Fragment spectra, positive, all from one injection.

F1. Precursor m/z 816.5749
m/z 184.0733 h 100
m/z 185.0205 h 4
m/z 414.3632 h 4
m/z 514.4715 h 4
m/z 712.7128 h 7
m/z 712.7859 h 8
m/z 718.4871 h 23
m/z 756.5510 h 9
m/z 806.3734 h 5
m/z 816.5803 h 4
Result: A weak lead: PC 36:3;O2, C44H82NO10P, [M+H]+. A better scan would help confirm this. Estimated probability 0.69. Retention time: 10.5 min.
Peak formulas, by exact mass: 185.0205 C4H10O6P+ | 816.5803 C44H83NO10P+ precursor

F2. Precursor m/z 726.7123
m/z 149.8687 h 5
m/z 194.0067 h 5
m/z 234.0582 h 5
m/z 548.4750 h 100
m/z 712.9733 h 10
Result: Best ion formula, uncertain: C49H92NO2+. Some main peaks are unassigned, so the spectrum may be mixed. Retention time: 10.5 min.

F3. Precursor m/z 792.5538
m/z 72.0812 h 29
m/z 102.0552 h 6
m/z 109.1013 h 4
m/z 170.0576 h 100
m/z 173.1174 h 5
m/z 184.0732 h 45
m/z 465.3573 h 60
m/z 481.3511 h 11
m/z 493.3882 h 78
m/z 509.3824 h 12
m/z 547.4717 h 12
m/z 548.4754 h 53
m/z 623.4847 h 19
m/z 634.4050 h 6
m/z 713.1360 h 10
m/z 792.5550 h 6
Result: [M+H]+ of C45H78NO8P; a weak lead is PE-NMe2(16:1(9Z)/22:5(4Z,7Z,10Z,13Z,16Z)), CCCCCC=CCC=CCC=CCC=CCC=CCCC(=O)OC(COC(=O)CCCCCCCC=CCCCCCC)COP(=O)(O)OCCN(C)C or something close to it. Estimated probability 0.52. Retention time: 10.5 min.
Peak formulas, by exact mass: 72.0812 C4H10N+ | 102.0552 C4H8NO2+ | 109.1013 C8H13+ | 170.0576 C4H13NO4P+ | 173.1174 C9H17O3+ | 465.3573 C28H49O5+ | 493.3882 C30H53O5+ | 547.4717 C35H63O4+ | 792.5550 C45H79NO8P+ precursor

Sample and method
Organism: Saccharomyces cerevisiae
Acquired on: Q Exactive
Method: LC-MS PRM, Q Exactive HF, C18 reverse phase
Material: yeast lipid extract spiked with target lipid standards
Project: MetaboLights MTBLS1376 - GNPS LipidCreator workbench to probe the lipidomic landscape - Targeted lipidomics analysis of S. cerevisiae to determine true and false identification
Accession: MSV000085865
